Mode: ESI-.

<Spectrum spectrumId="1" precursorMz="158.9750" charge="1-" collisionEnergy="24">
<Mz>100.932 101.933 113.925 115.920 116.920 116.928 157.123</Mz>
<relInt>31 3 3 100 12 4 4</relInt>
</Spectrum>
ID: Likely inorganic or metal-containing ion. Observed at 12.7 min.

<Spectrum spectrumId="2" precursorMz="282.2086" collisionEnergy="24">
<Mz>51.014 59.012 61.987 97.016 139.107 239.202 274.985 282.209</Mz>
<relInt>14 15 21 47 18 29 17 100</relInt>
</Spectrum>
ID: Ion formula probably C16H28NO3-. This scan alone may not settle the call. Observed at 12.6 min.

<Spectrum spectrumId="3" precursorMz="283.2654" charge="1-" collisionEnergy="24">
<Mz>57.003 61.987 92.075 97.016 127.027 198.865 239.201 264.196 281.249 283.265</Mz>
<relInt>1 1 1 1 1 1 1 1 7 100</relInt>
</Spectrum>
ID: The ion is C18H35O2-. Possibly formed in the source. Observed at 12.7 min.

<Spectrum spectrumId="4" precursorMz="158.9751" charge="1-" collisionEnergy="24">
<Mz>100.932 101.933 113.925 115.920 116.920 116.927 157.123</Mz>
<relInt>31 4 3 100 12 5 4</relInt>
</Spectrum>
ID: Likely inorganic or metal-containing ion. Observed at 12.6 min.

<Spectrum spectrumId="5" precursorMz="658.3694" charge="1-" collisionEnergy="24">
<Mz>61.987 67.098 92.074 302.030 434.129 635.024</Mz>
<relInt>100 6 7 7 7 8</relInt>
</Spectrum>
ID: Formula candidates: C29H56NO15- 0.21. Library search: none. Observed at 12.7 min.

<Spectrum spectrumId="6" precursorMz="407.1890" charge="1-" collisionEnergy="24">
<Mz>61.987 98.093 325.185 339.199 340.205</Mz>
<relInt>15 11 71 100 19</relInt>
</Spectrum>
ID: Ion formula probably C20H32NaO5S-. Another ion of the same compound would help confirm this. Observed at 12.7 min.

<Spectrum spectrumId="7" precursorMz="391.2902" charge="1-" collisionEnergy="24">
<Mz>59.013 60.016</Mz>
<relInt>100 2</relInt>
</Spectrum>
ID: Formula candidates: C21H43O4S- 0.27. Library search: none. Observed at 12.7 min.

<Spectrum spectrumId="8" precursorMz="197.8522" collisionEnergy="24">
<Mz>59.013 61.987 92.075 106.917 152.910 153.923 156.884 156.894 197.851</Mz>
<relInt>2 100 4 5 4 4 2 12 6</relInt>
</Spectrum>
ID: Likely inorganic or metal-containing ion. Observed at 12.6 min.

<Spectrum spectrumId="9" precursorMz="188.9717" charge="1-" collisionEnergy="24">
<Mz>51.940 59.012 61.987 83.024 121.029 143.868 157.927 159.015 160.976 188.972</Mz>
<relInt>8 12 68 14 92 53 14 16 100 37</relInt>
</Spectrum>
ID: Mass differences fit CO to 160.976. No confident formula. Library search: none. Observed at 12.7 min.

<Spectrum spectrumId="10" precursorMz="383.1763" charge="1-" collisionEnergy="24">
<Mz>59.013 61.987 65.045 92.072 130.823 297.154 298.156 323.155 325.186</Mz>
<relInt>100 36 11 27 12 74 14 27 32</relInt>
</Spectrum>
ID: Mass differences fit C2H4O2 to 323.155. No confident formula. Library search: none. Observed at 12.6 min.

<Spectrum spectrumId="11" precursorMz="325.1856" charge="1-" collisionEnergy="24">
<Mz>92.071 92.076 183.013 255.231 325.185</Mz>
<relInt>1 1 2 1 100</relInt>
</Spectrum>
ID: The ion is C18H29O3S-. This scan alone may not settle the call. Observed at 12.6 min.

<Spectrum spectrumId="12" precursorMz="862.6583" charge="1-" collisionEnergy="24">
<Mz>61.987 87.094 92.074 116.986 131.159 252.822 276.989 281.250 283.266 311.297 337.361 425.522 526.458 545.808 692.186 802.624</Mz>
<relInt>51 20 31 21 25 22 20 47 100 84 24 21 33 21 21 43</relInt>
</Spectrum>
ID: Ion formula probably C47H93NO10P-. Observed at 12.6 min.

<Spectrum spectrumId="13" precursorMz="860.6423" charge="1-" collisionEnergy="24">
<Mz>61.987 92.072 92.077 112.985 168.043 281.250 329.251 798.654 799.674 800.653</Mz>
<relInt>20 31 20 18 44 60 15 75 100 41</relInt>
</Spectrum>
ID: The ion is C47H91NO10P-. Class: Glycerophospholipids. Observed at 12.6 min.
Assigned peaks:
329.251 C22H33O2-
281.250 C18H33O2-
168.043 C4H11NO4P-
92.072 C3H10NO2-

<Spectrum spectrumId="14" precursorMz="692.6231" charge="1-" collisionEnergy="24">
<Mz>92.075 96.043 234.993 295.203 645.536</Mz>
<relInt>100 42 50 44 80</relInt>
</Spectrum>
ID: Ion formula probably C43H82NO5-. This scan alone may not settle the call. Much of the strong signal is not assigned to this ion. Observed at 12.7 min.

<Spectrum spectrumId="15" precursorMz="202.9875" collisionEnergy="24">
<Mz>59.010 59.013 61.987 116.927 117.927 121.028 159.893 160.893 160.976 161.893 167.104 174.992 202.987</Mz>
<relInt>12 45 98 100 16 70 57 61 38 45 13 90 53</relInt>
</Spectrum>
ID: Mass differences fit CO to 174.992, C2H2O to 160.976. No confident formula. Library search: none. Observed at 12.6 min.

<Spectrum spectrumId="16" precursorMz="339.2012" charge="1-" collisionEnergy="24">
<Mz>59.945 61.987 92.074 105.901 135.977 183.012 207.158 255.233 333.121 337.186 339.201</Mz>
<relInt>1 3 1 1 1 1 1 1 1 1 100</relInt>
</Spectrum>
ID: Ion formula probably C19H31O3S-. Observed at 12.6 min.

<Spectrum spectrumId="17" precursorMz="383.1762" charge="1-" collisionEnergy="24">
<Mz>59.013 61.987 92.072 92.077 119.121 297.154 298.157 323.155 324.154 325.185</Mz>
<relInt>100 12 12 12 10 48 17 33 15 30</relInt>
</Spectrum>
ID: Mass differences fit C2H4O2 to 323.155. Formula candidates: C22H24FN2O3- 0.17. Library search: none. Observed at 12.8 min.

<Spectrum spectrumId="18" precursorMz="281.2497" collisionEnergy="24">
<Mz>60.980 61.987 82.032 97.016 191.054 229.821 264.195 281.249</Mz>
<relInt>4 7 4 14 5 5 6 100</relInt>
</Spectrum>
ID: Ion formula probably C18H33O2-. This scan alone may not settle the call. Observed at 12.6 min.

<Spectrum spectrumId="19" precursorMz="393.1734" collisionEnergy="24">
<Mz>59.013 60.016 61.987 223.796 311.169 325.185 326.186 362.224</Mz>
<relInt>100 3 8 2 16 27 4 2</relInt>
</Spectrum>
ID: Formula candidates: C21H29O5S- 0.37. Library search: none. Observed at 12.6 min.

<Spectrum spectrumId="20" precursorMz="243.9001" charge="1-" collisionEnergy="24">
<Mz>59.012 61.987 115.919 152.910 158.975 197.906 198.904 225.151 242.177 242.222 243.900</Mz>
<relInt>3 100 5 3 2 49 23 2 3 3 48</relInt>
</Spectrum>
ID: Likely inorganic or metal-containing ion. Observed at 12.6 min.

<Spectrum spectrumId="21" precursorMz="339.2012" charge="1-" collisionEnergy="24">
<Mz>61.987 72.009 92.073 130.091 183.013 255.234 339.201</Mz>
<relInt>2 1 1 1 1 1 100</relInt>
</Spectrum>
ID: Ion formula probably C19H31O3S-. Observed at 12.7 min.

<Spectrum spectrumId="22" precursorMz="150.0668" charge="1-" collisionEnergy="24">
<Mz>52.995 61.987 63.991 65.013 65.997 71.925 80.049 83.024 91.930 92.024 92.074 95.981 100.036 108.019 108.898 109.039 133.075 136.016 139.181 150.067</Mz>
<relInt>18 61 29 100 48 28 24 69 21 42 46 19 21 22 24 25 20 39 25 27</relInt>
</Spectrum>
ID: Mass differences fit C3H6 to 108.019. No confident formula. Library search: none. Observed at 12.7 min.

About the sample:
Organism: Homo sapiens
Acquired on: Thermo Q Exactive Orbitrap
Study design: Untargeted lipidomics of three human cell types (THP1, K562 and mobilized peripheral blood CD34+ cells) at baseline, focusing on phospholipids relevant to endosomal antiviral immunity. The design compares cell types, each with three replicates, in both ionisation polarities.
Preparation in this study: Cells extracted with cold methanol (2e6 cells/mL), 30 min at -20C, clarified by centrifugation. Reversed-phase UPLC HSS T3, Q Exactive Orbitrap, top10 DDA, positive and negative modes; LipidSearch.
Genotype: IFITM3 overexpression
Strain: K562
Material: cultured cells
Sample metadata: group: K562 Oe-IFITM3
Study: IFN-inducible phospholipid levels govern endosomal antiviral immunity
